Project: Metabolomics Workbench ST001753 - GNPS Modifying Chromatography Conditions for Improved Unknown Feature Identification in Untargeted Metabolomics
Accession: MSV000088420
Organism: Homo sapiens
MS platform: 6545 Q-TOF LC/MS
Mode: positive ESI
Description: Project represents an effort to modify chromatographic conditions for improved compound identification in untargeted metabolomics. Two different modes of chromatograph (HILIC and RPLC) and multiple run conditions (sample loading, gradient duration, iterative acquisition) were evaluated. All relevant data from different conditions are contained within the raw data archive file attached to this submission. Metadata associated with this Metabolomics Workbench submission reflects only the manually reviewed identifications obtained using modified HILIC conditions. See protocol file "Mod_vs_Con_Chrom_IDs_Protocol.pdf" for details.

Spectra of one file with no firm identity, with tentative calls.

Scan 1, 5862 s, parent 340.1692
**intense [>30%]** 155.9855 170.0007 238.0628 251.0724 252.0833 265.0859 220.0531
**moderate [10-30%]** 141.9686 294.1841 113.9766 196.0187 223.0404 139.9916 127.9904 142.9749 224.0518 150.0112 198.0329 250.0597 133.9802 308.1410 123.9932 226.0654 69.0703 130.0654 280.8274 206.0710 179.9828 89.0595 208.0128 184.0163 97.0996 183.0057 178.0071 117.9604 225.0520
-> Precursor loses CH4O to 308.1410. Small ions: 130.0654 C9H8N+, 89.0595 C4H9O2+, 69.0703 C5H9+. Often a marker: 130.0654 (indole methylene); isomers are possible.

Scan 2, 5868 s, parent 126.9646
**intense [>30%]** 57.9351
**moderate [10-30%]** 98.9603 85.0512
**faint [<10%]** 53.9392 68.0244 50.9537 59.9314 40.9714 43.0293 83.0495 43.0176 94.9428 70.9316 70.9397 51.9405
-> Reads as inorganic or metal-containing ion.

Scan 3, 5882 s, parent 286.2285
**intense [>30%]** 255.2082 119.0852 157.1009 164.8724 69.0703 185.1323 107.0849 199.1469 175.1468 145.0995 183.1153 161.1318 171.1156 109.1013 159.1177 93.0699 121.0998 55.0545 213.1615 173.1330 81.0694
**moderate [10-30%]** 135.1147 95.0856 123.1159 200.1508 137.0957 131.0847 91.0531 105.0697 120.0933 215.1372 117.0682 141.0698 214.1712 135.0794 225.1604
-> Small ions: 173.1330 C13H17+, 161.1318 C12H17+, 157.1009 C12H13+, 141.0698 C11H9+, 131.0847 C10H11+, 123.1159 C9H15+, 119.0852 C9H11+, 109.1013 C8H13+, 107.0849 C8H11+, 105.0697 C8H9+, 95.0856 C7H11+, 93.0699 C7H9+, 91.0531 C7H7+, 81.0694 C6H9+, 69.0703 C5H9+, 55.0545 C4H7+. Often a marker: 91.0531 (benzyl or tropylium); isomers are possible.

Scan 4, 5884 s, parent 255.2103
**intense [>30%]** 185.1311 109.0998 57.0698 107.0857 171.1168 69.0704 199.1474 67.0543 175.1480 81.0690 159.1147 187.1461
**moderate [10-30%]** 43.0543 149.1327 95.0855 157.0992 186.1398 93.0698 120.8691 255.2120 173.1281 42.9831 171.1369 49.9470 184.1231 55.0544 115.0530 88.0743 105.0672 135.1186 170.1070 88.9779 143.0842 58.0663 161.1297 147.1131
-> Tentative composition C19H27+.
Assigned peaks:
- 255.2120 C19H27+ precursor
- 199.1474 C15H19+
- 186.1398 C14H18+•
- 185.1311 C14H17+
- 184.1231 C14H16+•
- 175.1480 C13H19+
- 171.1168 C13H15+
- 149.1327 C11H17+
- 143.0842 C11H11+
- 115.0530 C9H7+
- 109.0998 C8H13+
- 107.0857 C8H11+
- 95.0855 C7H11+
- 93.0698 C7H9+
- 81.0690 C6H9+
- 69.0704 C5H9+
- 67.0543 C5H7+
- 57.0698 C4H9+
- 55.0544 C4H7+
- 43.0543 C3H7+

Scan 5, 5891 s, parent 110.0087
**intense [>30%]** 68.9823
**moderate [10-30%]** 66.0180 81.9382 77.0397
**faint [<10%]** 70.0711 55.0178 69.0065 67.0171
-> Reads as inorganic or metal-containing ion.

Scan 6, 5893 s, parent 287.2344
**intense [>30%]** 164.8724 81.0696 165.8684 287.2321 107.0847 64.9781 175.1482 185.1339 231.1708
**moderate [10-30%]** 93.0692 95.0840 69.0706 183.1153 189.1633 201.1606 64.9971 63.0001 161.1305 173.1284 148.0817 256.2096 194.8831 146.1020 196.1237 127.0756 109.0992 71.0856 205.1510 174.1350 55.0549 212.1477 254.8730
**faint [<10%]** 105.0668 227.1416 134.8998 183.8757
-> Precursor loses C4H8 to 231.1708. Small ions: 127.0756 C7H11O2+, 107.0847 C8H11+, 93.0692 C7H9+, 81.0696 C6H9+, 71.0856 C5H11+, 69.0706 C5H9+, 55.0549 C4H7+.

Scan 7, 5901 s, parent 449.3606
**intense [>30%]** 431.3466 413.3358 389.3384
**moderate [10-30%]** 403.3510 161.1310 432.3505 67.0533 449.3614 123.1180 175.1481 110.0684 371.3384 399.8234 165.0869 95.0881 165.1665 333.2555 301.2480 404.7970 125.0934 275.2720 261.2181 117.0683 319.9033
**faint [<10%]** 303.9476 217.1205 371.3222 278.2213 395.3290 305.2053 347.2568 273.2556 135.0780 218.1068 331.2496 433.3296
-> Tentative composition C28H49O4+.

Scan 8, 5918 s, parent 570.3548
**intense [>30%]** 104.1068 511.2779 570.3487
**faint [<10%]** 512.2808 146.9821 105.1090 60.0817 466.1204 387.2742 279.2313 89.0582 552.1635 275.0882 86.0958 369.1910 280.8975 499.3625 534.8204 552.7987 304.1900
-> Tentatively the lipid LPC 20:2 (C28H54NO7P, [M+Na]+).
Assigned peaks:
- 570.3487 C28H54NNaO7P+ precursor
- 511.2779 C25H45NaO7P+
- 146.9821 C2H5NaO4P+
- 104.1068 C5H14NO+

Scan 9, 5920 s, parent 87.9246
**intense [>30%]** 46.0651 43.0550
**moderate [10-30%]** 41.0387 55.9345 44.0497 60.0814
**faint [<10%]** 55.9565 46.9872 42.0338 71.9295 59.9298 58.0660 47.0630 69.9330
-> No confident match or formula.

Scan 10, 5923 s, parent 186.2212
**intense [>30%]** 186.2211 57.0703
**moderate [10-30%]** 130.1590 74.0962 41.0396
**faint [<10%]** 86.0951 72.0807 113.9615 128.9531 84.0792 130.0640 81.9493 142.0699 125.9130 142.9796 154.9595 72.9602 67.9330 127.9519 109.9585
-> Tentative composition C12H28N+. This spectrum alone may not be enough to confirm it.
Assigned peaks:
- 186.2211 C12H28N+ precursor
- 130.1590 C8H20N+
- 74.0962 C4H12N+
- 72.0807 C4H10N+
- 57.0703 C4H9+

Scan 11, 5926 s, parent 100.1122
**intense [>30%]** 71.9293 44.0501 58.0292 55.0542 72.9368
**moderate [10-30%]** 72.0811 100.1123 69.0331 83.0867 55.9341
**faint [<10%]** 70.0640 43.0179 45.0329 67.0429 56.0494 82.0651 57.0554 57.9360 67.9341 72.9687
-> C6H14N+; most likely C6H13N as [M+H]+. No structure assigned.

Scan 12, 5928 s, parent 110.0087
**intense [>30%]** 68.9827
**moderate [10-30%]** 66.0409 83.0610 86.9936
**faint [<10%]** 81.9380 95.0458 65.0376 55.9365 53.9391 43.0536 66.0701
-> No annotation.

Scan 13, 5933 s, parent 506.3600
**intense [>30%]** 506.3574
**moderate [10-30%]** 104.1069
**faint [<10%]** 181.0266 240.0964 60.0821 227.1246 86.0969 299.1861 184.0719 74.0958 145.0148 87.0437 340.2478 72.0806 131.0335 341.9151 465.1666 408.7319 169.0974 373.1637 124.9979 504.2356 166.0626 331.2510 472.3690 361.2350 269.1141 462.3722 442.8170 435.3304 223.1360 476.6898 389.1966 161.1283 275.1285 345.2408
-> Tentatively the lipid LPC O-18:2 (C26H52NO6P, [M+H]+).
Assigned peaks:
- 506.3574 C26H53NO6P+ precursor
- 269.1141 C10H22O6P+
- 184.0719 C5H15NO4P+
- 181.0266 C5H10O5P+
- 169.0974 C6H18O3P+
- 166.0626 C5H13NO3P+
- 104.1069 C5H14NO+
- 87.0437 C4H7O2+
- 86.0969 C5H12N+
- 74.0958 C4H12N+
- 72.0806 C4H10N+

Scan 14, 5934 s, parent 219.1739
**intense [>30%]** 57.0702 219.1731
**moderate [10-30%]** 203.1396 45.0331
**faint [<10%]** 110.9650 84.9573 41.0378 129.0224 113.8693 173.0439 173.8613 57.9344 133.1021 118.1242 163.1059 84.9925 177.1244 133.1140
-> Tentative composition C15H23O+. This spectrum alone may not be enough to confirm it.
Assigned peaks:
- 219.1731 C15H23O+ precursor
- 57.0702 C4H9+
- 45.0331 C2H5O+
- 41.0378 C3H5+

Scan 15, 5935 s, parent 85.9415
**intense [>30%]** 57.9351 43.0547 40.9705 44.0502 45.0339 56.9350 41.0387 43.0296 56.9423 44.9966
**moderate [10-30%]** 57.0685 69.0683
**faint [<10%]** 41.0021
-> No confident match or formula.
